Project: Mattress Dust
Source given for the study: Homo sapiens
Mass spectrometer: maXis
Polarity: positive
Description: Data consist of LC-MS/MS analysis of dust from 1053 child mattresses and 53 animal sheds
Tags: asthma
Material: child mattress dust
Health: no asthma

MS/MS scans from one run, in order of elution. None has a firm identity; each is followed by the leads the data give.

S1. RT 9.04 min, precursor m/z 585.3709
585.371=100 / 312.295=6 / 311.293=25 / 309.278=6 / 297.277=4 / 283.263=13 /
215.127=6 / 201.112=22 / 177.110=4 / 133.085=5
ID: Formula candidates: C28H58O10P+ (100% of fragment height).

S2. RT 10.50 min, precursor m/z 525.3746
525.375=100 "C28H54NaO7+ precursor" / 523.361=29 / 313.273=5 "C19H37O3+" / 311.293=5 "C20H39O2+" / 211.092=16 "C9H16NaO4+" / 199.171=6 "C12H23O2+" /
171.136=10 "C10H19O2+"
ID: Likely formula C28H54O7 ([M+Na]+, ion C28H54NaO7+). (p = 0.91)

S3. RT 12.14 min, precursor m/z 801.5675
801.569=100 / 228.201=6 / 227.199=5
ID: Best ion formula, uncertain: C42H82NaO12+. Another ion of the same compound would help confirm this.

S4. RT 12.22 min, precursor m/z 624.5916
624.591=19 "C39H78NO4+ precursor" / 622.529=7 / 622.477=5 / 311.294=19 "C20H39O2+" / 298.283=5 / 297.277=31 "C19H37O2+" /
284.267=9 / 283.263=30 "C18H35O2+" / 269.247=25 "C17H33O2+" / 228.204=21 / 227.200=100 "C14H27O2+" / 200.172=5 /
199.169=13 "C12H23O2+"
ID: Best ion formula, uncertain: C39H78NO4+. (p = 0.64)

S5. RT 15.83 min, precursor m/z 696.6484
696.646=21 "C43H86NO5+ precursor" / 339.323=4 "C22H43O2+" / 312.297=19 / 311.293=100 "C20H39O2+" / 309.278=10 "C20H37O2+" / 297.279=11 "C19H37O2+" /
283.260=7 "C18H35O2+"
ID: Best ion formula, uncertain: C43H86NO5+. (p = 0.61).
Ranked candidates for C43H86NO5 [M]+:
2-hydroxyethyl-methyl-bis(2-octadecanoyloxyethyl)azanium, CCCCCCCCCCCCCCCCCC(=O)OCC[N+](C)(CCO)CCOC(=O)CCCCCCCCCCCCCCCCC 0.47
none of these 0.53
